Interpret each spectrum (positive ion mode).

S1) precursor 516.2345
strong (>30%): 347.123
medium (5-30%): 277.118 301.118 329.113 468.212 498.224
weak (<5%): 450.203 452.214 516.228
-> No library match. Formula candidates: C22H40NNaO9P+ (97% of fragment height); C26H34N3O8+ (94% of fragment height). The first would be C22H40NO9P as [M+Na]+. Under C22H40NNaO9P+: fragments: 498.224 C22H38NNaO8P+, 468.212 C21H36NNaO7P+, 347.123 C13H25NaO7P+, 329.113 C13H23NaO6P+, 301.118 C12H23NaO5P+, 277.118 C10H23NaO5P+. Retention time: 4.5 min.

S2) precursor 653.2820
strong (>30%): 482.192 [C25H28N3O7+]
medium (5-30%): 261.086 [C13H13N2O4+] 331.092 [C16H15N2O6+] 408.192 [C23H26N3O4+] 452.181 [C24H26N3O6+] 456.211 653.281 [C33H41N4O10+ precursor]
weak (<5%): 387.143 414.165 426.204 484.169 606.244 635.263 636.248
-> Ion C33H41N4O10+, likely [M+H]+ of C33H40N4O10; structure open. Likely class: Tetrapyrroles and derivatives. This scan alone may not settle the call. Confidence 0.83. Retention time: 4.5 min.

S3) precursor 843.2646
strong (>30%): 107.049 [C7H7O+] 199.075 [C13H11O2+] 215.070 [C13H11O3+] 229.086 [C14H13O3+] 493.126 [C30H21O7+] 575.171 [C35H27O8+] 587.170 [C36H27O8+] 681.212 [C42H33O9+]
medium (5-30%): 85.029 [C4H5O2+] 97.029 [C5H5O2+] 121.065 [C8H9O+] 127.039 [C6H7O3+] 137.023 [C7H5O3+] 227.070 [C14H11O3+] 239.070 [C15H11O3+] 347.092 [C21H15O5+] 359.092 [C22H15O5+] 371.091 [C23H15O5+] 399.085 [C24H15O6+] 453.133 [C28H21O6+] 463.115 465.132 [C29H21O6+] 481.126 [C29H21O7+] 569.158 [C36H25O7+] 571.170 574.160 587.083 [C30H19O13+] 663.203 [C42H31O8+]
-> [M+H]+ of C48H42O14; a weak lead is OCC1OC(Oc2cc(O)c3c(c2)C2C(c4ccc(O)cc4)c4c(O)cc(O)cc4C4c5c(cc(O)cc5C2C3c2ccc(O)cc2)OC4c2ccc(O)cc2)C(O)C(O)C1O or something close to it. Confidence 0.52. Retention time: 4.5 min.

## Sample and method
Organism: Welwitschia mirabilis
Acquired on: Orbitrap Fusion
Study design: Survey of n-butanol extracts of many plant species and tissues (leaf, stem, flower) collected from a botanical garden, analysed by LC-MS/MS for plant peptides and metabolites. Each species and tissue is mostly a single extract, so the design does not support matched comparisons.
Setting: botanical garden, adult live plants
Material: leaf
Project: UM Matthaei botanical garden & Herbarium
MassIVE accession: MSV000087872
